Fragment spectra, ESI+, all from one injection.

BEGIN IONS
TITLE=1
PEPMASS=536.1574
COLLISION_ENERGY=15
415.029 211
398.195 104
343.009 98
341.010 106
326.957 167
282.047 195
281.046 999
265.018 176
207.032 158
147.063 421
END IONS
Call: Likely siloxane background ion. A better scan would help confirm this. It comes off at 18.7 min.

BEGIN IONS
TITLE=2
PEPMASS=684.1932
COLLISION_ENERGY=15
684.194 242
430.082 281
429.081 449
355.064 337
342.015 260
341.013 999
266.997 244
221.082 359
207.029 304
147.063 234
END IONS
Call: Likely siloxane background ion. A better scan would help confirm this. It comes off at 17.8 min.

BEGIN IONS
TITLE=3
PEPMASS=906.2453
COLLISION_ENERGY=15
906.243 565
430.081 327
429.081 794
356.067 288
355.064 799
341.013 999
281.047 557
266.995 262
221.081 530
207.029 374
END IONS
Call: Likely siloxane background ion. A better scan would help confirm this. It comes off at 18.0 min.

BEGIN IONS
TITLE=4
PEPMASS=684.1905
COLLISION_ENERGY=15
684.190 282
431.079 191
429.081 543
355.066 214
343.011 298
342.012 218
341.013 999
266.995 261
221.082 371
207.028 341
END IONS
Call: Likely siloxane background ion. A better scan would help confirm this. It comes off at 18.1 min.

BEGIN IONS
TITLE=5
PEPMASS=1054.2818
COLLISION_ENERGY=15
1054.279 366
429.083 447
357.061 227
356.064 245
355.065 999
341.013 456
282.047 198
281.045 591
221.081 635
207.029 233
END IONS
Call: Likely siloxane background ion. A better scan would help confirm this. It comes off at 18.6 min.

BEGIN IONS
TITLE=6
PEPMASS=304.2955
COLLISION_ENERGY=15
304.295 999 precursor
213.234 35
212.238 151 C14H30N+ (C7H8 lost)
212.233 431
149.929 42
130.021 32
121.009 26
114.001 28
91.053 533 C7H7+
65.037 36 C5H5+
END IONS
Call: Likely Benzododecinium, CCCCCCCCCCCC[N+](C)(C)Cc1ccccc1 or a close isomer (C21H38N, [M]+). A better scan would help confirm this. It comes off at 17.8 min.
Structure candidates for C21H38N [M]+, most likely first: Benzododecinium, CCCCCCCCCCCC[N+](C)(C)Cc1ccccc1, p=88%; none of these, p=12%

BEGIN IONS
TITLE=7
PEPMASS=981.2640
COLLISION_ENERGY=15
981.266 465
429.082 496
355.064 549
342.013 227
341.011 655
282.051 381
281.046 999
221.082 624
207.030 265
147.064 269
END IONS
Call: Likely siloxane background ion. A better scan would help confirm this. It comes off at 17.8 min.

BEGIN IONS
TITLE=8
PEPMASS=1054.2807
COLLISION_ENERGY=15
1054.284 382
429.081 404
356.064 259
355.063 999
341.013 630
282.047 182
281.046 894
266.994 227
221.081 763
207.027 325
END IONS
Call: Likely siloxane background ion. It comes off at 17.4 min.

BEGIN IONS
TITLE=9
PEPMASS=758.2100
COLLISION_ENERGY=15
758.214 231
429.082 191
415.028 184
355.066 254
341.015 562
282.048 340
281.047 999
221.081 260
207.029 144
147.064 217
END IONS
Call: Likely siloxane background ion. It comes off at 19.0 min.

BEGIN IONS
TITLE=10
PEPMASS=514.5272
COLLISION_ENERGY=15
514.527 999 precursor
423.472 125
423.459 64
422.514 20
422.467 480 C29H60N+ (C7H8 lost)
268.297 23 C18H38N+
241.269 56
240.267 152 C16H34N+
240.262 70
226.246 29
END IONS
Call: Ion C36H68N+, likely [M]+ of C36H68N; structure open. Likely class: Benzene and substituted derivatives. A better scan would help confirm this. It comes off at 18.9 min.
Structure candidates for C36H68N [M]+, most likely first: benzyl-methyl-di(tetradecyl)azanium, CCCCCCCCCCCCCC[N+](C)(CCCCCCCCCCCCCC)Cc1ccccc1, p=26%; CCCCCCCCCCCCCCC[N+](C)(CCCCCCCCCCCCC)Cc1ccccc1 (in silico), p=4%; none of these, p=70%

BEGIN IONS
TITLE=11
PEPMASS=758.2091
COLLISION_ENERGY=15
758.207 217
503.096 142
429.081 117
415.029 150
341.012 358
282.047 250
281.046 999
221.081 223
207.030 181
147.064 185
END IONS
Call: Likely siloxane background ion. It comes off at 17.3 min.

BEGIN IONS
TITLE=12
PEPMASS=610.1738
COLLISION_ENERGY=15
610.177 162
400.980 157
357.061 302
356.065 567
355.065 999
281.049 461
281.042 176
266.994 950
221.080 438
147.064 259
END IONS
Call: Likely siloxane background ion. It comes off at 18.3 min.

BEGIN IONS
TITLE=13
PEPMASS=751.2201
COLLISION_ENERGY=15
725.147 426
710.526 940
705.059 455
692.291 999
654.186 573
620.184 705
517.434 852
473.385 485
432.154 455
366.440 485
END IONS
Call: Unassigned. It comes off at 18.2 min.

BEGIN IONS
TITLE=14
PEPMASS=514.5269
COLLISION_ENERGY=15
514.526 999
479.555 30
424.472 23
423.469 131
422.466 485 C29H60N+ (C7H8 lost)
241.269 37
240.266 292 C16H34N+
227.253 25
212.231 22
END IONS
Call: Ion C36H68N+, likely [M]+ of C36H68N; structure open. A better scan would help confirm this. It comes off at 17.8 min.
Structure candidates for C36H68N [M]+, most likely first: benzyl-methyl-di(tetradecyl)azanium, CCCCCCCCCCCCCC[N+](C)(CCCCCCCCCCCCCC)Cc1ccccc1, p=26%; CCCCCCCCCCCCCCC[N+](C)(CCCCCCCCCCCCC)Cc1ccccc1 (in silico), p=4%; none of these, p=70%

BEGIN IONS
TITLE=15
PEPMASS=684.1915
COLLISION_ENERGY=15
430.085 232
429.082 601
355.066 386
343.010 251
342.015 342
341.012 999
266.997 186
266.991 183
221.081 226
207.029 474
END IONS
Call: Likely siloxane background ion. A better scan would help confirm this. It comes off at 17.1 min.

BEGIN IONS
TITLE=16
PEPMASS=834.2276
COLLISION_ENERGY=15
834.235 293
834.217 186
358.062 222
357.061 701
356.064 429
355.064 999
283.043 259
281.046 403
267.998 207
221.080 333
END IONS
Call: Likely siloxane background ion. A better scan would help confirm this. It comes off at 17.3 min.

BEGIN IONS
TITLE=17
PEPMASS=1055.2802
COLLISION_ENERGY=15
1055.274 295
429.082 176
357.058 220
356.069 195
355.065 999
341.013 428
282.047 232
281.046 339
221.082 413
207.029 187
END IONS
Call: Likely siloxane background ion. A better scan would help confirm this. It comes off at 18.3 min.

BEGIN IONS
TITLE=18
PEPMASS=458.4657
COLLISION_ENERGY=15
458.465 999 precursor
426.904 37
367.423 34
367.404 195
366.405 715 C25H52N+ (C7H8 lost)
314.837 36
247.201 34
212.233 226
109.991 35
97.027 168
END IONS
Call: [M]+ of C32H60N; a weak lead is benzyl-didodecyl-methylazanium, CCCCCCCCCCCC[N+](C)(CCCCCCCCCCCC)Cc1ccccc1 or something close to it. A better scan would help confirm this. It comes off at 17.8 min.
Structure candidates for C32H60N [M]+, most likely first: benzyl-didodecyl-methylazanium, CCCCCCCCCCCC[N+](C)(CCCCCCCCCCCC)Cc1ccccc1, p=62%; none of these, p=38%

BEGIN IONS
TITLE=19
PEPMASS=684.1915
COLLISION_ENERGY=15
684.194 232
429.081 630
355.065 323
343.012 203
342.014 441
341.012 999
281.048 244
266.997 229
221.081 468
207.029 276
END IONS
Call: Likely siloxane background ion. It comes off at 18.8 min.

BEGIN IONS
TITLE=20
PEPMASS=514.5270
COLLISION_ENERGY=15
514.527 999 precursor
482.657 22
473.085 20
452.078 25
423.481 32
423.471 156
422.466 460 C29H60N+ (C7H8 lost)
241.267 62
240.265 243 C16H34N+
111.846 19
END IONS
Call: Ion C36H68N+, likely [M]+ of C36H68N; structure open. A better scan would help confirm this. It comes off at 18.4 min.
Structure candidates for C36H68N [M]+, most likely first: benzyl-methyl-di(tetradecyl)azanium, CCCCCCCCCCCCCC[N+](C)(CCCCCCCCCCCCCC)Cc1ccccc1, p=26%; CCCCCCCCCCCCCCC[N+](C)(CCCCCCCCCCCCC)Cc1ccccc1 (in silico), p=4%; none of these, p=70%

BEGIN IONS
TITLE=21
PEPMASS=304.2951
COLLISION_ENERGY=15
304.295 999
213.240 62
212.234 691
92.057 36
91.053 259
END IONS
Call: Ranked ion formulas (unconfirmed): C16H38N3O2+ (score 0.19, explains 45%). It comes off at 18.2 min.

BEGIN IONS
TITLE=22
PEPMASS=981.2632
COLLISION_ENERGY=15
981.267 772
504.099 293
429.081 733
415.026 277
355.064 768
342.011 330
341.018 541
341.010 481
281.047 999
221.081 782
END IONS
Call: Likely siloxane background ion. A better scan would help confirm this. It comes off at 18.6 min.

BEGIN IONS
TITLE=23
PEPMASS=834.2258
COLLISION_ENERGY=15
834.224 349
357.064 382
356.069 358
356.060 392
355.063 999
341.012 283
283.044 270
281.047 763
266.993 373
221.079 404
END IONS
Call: Likely siloxane background ion. It comes off at 18.2 min.

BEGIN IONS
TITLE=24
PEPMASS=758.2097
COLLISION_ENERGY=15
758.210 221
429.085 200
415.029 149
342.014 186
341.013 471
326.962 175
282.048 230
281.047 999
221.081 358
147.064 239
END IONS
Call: Likely siloxane background ion. It comes off at 18.3 min.

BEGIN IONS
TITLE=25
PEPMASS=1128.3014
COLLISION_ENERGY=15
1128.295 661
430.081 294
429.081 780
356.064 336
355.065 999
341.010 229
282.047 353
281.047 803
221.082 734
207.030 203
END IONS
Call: Likely siloxane background ion. It comes off at 17.5 min.

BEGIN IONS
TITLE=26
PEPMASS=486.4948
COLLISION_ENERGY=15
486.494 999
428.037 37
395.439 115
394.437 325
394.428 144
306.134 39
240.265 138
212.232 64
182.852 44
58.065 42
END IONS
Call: No confident match or formula. It comes off at 17.6 min.

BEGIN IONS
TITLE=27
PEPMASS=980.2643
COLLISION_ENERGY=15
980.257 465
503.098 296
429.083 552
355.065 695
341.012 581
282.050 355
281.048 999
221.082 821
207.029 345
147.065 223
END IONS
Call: Likely siloxane background ion. A better scan would help confirm this. It comes off at 17.8 min.

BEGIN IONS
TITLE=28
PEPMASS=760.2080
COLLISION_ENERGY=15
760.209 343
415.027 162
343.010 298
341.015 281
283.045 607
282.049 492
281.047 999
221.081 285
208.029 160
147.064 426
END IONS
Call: Likely siloxane background ion. It comes off at 17.1 min.

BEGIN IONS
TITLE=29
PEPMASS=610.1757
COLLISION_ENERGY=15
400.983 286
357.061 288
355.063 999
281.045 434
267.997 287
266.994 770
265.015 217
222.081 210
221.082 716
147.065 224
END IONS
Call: Likely siloxane background ion. A better scan would help confirm this. It comes off at 17.7 min.

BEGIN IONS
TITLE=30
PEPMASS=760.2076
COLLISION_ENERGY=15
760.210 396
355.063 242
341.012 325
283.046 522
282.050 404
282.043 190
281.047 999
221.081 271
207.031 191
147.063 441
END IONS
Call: Likely siloxane background ion. It comes off at 18.2 min.

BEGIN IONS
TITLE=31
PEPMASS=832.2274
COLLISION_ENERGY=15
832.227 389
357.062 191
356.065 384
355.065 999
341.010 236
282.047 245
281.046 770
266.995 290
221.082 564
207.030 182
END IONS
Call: Likely siloxane background ion. A better scan would help confirm this. It comes off at 18.1 min.

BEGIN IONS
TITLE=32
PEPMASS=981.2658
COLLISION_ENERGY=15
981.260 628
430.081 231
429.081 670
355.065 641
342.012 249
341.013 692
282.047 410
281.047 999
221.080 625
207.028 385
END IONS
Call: Likely siloxane background ion. A better scan would help confirm this. It comes off at 17.1 min.

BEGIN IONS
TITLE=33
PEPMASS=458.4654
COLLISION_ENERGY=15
458.466 999 precursor
367.409 93
366.404 404 C25H52N+ (C7H8 lost)
213.240 31
212.233 249
198.219 34 C13H28N+
198.214 18
91.054 43 C7H7+
END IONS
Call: Tentative composition C32H60N+. A better scan would help confirm this. It comes off at 18.8 min.
Structure candidates for C32H60N [M]+, most likely first: benzyl-didodecyl-methylazanium, CCCCCCCCCCCC[N+](C)(CCCCCCCCCCCC)Cc1ccccc1, p=28%; benzyl-dimethyl-tricosylazanium, CCCCCCCCCCCCCCCCCCCCCCC[N+](C)(C)Cc1ccccc1, p=15%; none of these, p=57%

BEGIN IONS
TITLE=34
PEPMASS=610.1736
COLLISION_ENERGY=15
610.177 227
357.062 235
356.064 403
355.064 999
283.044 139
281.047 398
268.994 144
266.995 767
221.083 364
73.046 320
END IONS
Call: Likely siloxane background ion. It comes off at 19.0 min.

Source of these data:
Acquired on: Waters SYNAPT G2-S
